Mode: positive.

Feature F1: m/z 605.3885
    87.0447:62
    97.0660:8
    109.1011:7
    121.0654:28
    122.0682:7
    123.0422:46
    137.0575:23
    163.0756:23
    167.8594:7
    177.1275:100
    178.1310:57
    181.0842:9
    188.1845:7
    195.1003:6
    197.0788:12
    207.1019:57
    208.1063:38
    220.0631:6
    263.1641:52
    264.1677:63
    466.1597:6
Low-mass fragments fit 121.0654 C8H9O+, 109.1011 C8H13+, 87.0447 C4H7O2+. No formula scored well. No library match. Eluted at 466 s.

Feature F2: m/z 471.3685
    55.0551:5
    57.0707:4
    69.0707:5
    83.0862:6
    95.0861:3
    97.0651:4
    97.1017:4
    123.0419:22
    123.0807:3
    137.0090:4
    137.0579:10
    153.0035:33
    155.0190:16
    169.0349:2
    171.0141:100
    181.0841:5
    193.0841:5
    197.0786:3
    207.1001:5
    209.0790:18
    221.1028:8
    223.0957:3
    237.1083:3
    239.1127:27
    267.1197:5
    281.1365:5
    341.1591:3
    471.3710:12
Low-mass fragments fit 83.0862 C6H11+, 55.0551 C4H7+. No formula scored well. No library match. Eluted at 467 s.

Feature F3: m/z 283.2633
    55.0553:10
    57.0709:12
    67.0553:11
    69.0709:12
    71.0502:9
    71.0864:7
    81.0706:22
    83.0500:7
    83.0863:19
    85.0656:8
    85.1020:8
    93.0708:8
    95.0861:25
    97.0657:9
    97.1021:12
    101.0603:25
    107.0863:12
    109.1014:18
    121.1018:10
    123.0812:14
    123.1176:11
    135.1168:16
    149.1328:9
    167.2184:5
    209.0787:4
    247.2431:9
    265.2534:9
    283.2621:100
Neutral losses: H2O to 265.2534, 2 H2O to 247.2431. Low-mass fragments fit 101.0603 C5H9O2+, 95.0861 C7H11+, 81.0706 C6H9+. Candidate ion formulas, none certain: C18H35O2+ (78% of fragment height). If right, neutral C18H34O2, [M+H]+. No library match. Eluted at 468 s.

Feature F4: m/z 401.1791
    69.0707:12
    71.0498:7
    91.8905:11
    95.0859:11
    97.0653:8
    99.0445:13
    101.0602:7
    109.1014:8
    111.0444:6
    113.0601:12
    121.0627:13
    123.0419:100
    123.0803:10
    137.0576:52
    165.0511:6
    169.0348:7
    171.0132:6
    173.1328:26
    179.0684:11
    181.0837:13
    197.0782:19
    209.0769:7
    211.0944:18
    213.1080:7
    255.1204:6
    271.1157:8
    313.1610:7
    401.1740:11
Tentative composition C17H30NaO9+. Eluted at 468 s.

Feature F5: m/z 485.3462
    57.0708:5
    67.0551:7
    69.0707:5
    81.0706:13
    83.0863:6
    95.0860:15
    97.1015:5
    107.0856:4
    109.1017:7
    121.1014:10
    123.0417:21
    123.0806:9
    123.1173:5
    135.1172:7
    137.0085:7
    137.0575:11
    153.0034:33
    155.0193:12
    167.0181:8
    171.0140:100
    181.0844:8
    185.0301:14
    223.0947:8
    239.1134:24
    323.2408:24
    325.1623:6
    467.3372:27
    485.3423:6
Neutral losses: H2O to 467.3372. Low-mass fragments fit 121.1014 C9H13+, 95.0860 C7H11+, 81.0706 C6H9+. No formula scored well. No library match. Eluted at 470 s.

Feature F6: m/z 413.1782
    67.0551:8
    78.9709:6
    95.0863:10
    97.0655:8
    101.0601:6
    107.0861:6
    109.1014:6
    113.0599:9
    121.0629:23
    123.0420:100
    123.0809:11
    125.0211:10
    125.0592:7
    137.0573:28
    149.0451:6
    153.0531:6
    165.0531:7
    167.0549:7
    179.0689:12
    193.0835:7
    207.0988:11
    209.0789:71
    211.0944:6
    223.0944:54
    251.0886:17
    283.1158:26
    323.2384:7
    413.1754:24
Ion C18H30NaO9+, likely [M+Na]+ of C18H30O9; structure open. Eluted at 473 s.

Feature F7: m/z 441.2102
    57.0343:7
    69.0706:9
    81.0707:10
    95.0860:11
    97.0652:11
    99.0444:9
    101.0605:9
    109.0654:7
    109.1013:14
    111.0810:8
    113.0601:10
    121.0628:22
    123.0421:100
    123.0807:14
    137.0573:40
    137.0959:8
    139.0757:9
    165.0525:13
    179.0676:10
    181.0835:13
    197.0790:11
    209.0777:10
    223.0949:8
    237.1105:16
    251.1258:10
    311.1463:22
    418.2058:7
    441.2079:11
Ion C20H34NaO9+, likely [M+Na]+ of C20H34O9; structure open. Eluted at 475 s.

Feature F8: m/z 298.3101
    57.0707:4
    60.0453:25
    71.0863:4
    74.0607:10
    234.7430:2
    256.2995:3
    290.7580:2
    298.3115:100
Neutral losses: C2H2O to 256.2995. [M+H]+ of C19H39NO; a weak lead is N-heptadecylacetamide, CCCCCCCCCCCCCCCCCNC(C)=O or something close to it. Eluted at 476 s.
Candidates for C19H39NO [M+H]+, with the chance of each: N-heptadecylacetamide, CCCCCCCCCCCCCCCCCNC(C)=O, p=0.24 | other, p=0.76

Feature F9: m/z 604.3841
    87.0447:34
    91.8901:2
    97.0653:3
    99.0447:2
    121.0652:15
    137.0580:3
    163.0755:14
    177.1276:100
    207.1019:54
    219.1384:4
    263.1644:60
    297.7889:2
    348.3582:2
Likely Cc1cc(CCC(=O)OCCOCCOCCOC(=O)CCc2cc(C)c(O)c(C(C)(C)C)c2)cc(C(C)(C)C)c1O (C34H50O8, [M+NH4]+). Eluted at 486 s.
Candidates for C34H50O8 [M+NH4]+, with the chance of each: Cc1cc(CCC(=O)OCCOCCOCCOC(=O)CCc2cc(C)c(O)c(C(C)(C)C)c2)cc(C(C)(C)C)c1O, p=0.84 | other, p=0.16

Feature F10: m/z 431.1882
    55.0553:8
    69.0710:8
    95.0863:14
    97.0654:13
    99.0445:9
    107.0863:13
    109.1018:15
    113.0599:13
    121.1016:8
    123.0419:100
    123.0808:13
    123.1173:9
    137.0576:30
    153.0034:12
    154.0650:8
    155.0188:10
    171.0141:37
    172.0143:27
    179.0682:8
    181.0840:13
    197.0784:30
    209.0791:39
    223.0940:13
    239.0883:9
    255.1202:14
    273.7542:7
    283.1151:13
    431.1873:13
Low-mass fragments fit 109.1018 C8H13+, 97.0654 C6H9O+, 95.0863 C7H11+. Candidate ion formulas, none certain: C18H32NaO10+ (100% of fragment height). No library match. Eluted at 486 s.

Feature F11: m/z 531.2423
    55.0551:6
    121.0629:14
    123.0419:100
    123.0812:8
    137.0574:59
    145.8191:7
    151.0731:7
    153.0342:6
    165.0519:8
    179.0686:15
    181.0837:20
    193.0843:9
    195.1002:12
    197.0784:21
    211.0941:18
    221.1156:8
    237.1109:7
Low-mass fragments fit 123.0812 C8H11O+, 55.0551 C4H7+. No formula scored well. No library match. Eluted at 490 s.

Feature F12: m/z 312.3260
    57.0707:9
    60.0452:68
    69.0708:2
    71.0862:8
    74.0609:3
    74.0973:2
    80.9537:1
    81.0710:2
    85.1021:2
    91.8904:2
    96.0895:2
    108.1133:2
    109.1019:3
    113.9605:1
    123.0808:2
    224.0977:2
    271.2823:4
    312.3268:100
[M+H]+ of C20H41NO; a weak lead is N-octadecylacetamide, CCCCCCCCCCCCCCCCCCNC(C)=O or something close to it. Eluted at 491 s.
Candidates for C20H41NO [M+H]+, with the chance of each: N-octadecylacetamide, CCCCCCCCCCCCCCCCCCNC(C)=O, p=0.66 | other, p=0.34

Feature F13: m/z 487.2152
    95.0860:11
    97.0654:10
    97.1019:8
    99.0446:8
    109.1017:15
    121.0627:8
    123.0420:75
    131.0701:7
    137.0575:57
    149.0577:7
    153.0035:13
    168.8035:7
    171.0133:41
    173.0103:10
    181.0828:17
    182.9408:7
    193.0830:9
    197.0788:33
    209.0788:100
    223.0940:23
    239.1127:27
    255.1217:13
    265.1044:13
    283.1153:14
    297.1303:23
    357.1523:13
Low-mass fragments fit 109.1017 C8H13+, 97.0654 C6H9O+, 95.0860 C7H11+. No formula scored well. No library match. Eluted at 491 s.

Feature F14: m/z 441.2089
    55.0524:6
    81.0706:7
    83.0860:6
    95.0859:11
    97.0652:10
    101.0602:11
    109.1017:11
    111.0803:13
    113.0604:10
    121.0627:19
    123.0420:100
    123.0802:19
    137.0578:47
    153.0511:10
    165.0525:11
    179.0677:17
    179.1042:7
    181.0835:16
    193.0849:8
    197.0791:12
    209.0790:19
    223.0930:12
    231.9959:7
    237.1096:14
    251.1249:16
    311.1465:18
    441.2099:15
Tentative composition C20H34NaO9+. Eluted at 496 s.

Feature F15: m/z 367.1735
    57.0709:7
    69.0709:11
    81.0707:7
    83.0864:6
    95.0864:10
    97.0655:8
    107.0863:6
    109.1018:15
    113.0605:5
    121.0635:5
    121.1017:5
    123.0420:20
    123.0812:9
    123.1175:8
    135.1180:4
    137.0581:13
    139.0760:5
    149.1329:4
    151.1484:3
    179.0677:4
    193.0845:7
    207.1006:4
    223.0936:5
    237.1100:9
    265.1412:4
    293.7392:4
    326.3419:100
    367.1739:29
Tentative composition C17H28NaO7+. Some main peaks are unassigned, so the spectrum may be mixed. Eluted at 497 s.

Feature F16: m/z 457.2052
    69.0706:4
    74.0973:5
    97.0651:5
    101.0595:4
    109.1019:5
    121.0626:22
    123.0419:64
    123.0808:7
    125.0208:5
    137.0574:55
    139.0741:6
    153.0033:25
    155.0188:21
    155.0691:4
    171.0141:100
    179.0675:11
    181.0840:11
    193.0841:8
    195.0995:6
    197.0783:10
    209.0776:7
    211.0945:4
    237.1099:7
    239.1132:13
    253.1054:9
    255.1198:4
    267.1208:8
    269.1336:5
Ion C20H34NaO10+, likely [M+Na]+ of C20H34O10; structure open. A better scan would help confirm this. Eluted at 497 s.

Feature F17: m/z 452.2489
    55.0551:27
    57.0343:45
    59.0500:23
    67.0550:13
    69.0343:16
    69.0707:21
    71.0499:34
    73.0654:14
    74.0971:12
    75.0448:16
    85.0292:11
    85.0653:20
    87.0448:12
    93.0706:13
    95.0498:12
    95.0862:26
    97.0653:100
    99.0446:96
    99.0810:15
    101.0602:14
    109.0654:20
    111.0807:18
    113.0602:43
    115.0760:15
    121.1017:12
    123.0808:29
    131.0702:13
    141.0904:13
Tentative composition C20H38NO10+. Another ion of the same compound would help confirm this. Eluted at 499 s.

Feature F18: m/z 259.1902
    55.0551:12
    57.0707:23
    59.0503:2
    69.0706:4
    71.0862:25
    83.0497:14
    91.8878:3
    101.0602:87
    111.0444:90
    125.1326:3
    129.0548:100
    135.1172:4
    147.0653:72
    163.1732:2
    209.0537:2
[M+H]+ of C14H26O4; probably Mono(2-ethylhexyl) adipate, CCCCC(CC)COC(=O)CCCCC(=O)O or a near isomer. Eluted at 500 s.
Candidates for C14H26O4 [M+H]+, with the chance of each: Mono(2-ethylhexyl) adipate, CCCCC(CC)COC(=O)CCCCC(=O)O, p=0.34 | Diisobutyl adipate, CC(C)COC(=O)CCCCC(=O)OCC(C)C, p=0.04 | other, p=0.62

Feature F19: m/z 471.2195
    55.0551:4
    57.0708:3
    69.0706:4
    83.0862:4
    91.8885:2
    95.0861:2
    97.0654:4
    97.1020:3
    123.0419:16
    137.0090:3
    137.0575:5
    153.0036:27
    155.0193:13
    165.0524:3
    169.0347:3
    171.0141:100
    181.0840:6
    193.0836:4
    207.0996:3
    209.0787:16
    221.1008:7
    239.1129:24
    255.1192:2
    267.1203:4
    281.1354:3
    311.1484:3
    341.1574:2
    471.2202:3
Candidate ion formulas, none certain: C21H36NaO10+ (93% of fragment height). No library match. Eluted at 511 s.

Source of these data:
Study organism: Homo sapiens
Mass spectrometer: Q Exactive
Preparation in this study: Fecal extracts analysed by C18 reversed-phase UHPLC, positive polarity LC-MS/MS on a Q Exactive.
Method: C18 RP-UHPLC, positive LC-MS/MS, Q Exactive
Study: SEED - Hyperbaric Follow-Up Nov 2020
Keywords: human, fecal
